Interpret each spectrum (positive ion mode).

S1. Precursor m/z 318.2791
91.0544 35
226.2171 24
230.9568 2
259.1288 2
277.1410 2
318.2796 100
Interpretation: Fragments with one fitting formula: 91.0544 C7H7+. No formula scored well. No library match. Elutes at 7.8 min.

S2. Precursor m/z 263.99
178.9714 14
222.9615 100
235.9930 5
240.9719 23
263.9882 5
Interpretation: Reads as inorganic or metal-containing ion. Elutes at 7.7 min.

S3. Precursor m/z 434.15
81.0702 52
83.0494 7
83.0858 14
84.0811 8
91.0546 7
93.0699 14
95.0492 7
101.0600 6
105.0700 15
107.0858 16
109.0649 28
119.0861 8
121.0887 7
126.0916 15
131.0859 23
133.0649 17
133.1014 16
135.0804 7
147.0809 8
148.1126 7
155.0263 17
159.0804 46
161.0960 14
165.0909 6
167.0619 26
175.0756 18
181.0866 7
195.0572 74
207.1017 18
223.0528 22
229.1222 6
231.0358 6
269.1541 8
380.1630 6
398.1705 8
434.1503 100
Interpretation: Fragments with one fitting formula: 148.1126 C10H14N+, 135.0804 C9H11O+, 133.1014 C10H13+, 131.0859 C10H11+, 126.0916 C7H12NO+, 119.0861 C9H11+, 109.0649 C7H9O+, 107.0858 C8H11+, 105.0700 C8H9+, 101.0600 C5H9O2+, 95.0492 C6H7O+, 93.0699 C7H9+, 91.0546 C7H7+, 84.0811 C5H10N+, 83.0858 C6H11+, 83.0494 C5H7O+, 81.0702 C6H9+. No formula scored well. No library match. Elutes at 7.8 min.

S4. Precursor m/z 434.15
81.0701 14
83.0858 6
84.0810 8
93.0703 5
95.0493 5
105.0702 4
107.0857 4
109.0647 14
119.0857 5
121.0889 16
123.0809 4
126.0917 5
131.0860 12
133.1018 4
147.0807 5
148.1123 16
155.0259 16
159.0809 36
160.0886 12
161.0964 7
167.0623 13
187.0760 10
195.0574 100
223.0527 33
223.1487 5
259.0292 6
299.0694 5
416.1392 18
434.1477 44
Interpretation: Fragments with one fitting formula: 148.1123 C10H14N+, 131.0860 C10H11+, 109.0647 C7H9O+, 95.0493 C6H7O+, 84.0810 C5H10N+, 83.0858 C6H11+, 81.0701 C6H9+. No formula scored well. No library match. Elutes at 7.7 min.

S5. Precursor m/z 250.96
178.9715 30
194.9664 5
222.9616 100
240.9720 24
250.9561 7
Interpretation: Reads as inorganic or metal-containing ion. Elutes at 7.9 min.

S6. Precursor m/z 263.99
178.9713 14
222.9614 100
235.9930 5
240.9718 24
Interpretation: Reads as inorganic or metal-containing ion. Elutes at 7.8 min.

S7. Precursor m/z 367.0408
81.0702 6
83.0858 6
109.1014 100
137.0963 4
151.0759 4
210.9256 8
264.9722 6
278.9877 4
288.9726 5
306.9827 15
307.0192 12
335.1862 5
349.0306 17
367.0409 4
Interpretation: Fragments with one fitting formula: 109.1014 C8H13+, 83.0858 C6H11+, 81.0702 C6H9+. No formula scored well. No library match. Elutes at 7.9 min.

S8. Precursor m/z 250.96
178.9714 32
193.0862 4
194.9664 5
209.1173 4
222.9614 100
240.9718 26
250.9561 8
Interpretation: Reads as inorganic or metal-containing ion. Elutes at 7.7 min.

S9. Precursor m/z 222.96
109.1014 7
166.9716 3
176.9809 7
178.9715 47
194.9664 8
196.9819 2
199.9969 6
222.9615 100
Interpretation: Reads as inorganic or metal-containing ion. Elutes at 7.9 min.

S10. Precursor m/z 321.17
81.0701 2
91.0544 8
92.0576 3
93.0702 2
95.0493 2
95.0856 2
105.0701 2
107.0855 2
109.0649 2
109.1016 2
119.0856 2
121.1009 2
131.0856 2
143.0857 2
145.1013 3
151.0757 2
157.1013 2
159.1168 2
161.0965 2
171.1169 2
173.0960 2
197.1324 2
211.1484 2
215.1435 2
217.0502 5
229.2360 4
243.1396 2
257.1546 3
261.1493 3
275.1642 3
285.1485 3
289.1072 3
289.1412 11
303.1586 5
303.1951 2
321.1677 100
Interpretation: Fragments with one fitting formula: 171.1169 C13H15+, 159.1168 C12H15+, 157.1013 C12H13+, 145.1013 C11H13+, 143.0857 C11H11+, 131.0856 C10H11+, 121.1009 C9H13+, 119.0856 C9H11+, 109.1016 C8H13+, 109.0649 C7H9O+, 107.0855 C8H11+, 105.0701 C8H9+, 95.0856 C7H11+, 95.0493 C6H7O+, 93.0702 C7H9+, 91.0544 C7H7+, 81.0701 C6H9+. No formula scored well. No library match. Elutes at 7.6 min.

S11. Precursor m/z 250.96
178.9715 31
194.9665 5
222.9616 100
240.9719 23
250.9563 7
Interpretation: Reads as inorganic or metal-containing ion. Elutes at 7.6 min.

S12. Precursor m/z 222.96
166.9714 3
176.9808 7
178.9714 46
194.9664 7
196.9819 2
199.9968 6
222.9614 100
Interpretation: Reads as inorganic or metal-containing ion. Elutes at 7.7 min.

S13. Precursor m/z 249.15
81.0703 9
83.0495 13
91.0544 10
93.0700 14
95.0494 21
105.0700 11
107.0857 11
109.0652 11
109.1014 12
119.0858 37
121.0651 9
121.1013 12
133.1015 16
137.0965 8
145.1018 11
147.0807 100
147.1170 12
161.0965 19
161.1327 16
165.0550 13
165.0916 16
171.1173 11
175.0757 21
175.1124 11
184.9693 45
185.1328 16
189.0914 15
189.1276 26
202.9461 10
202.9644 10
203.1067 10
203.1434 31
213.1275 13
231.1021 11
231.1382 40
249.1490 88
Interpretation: Fragments with one fitting formula: 171.1173 C13H15+, 165.0916 C10H13O2+, 161.1327 C12H17+, 147.1170 C11H15+, 145.1018 C11H13+, 137.0965 C9H13O+, 133.1015 C10H13+, 121.1013 C9H13+, 121.0651 C8H9O+, 119.0858 C9H11+, 109.1014 C8H13+, 109.0652 C7H9O+, 107.0857 C8H11+, 105.0700 C8H9+, 95.0494 C6H7O+, 93.0700 C7H9+, 91.0544 C7H7+, 83.0495 C5H7O+, 81.0703 C6H9+. No formula scored well. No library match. Elutes at 7.6 min.

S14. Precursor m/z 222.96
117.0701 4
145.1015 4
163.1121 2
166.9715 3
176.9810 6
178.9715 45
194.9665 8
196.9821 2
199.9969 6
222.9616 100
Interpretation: Reads as inorganic or metal-containing ion. Elutes at 7.6 min.

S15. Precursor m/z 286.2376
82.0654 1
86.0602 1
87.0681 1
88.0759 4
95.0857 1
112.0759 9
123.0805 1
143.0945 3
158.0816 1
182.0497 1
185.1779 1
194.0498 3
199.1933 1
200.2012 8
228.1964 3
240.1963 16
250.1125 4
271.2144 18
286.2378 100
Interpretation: Fragments with one fitting formula: 158.0816 C7H12NO3+, 112.0759 C6H10NO+, 88.0759 C4H10NO+, 86.0602 C4H8NO+, 82.0654 C5H8N+. No formula scored well. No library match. Elutes at 7.6 min.

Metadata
Organism listed for the study: Pseudonitzschia
Instrument: Q-Exactive
Extract: unfiltered
Material: coastal seawater dissolved organic matter
Setting: coastal seawater site
Dataset: Pseudonitzschia Metabolomes
Keywords: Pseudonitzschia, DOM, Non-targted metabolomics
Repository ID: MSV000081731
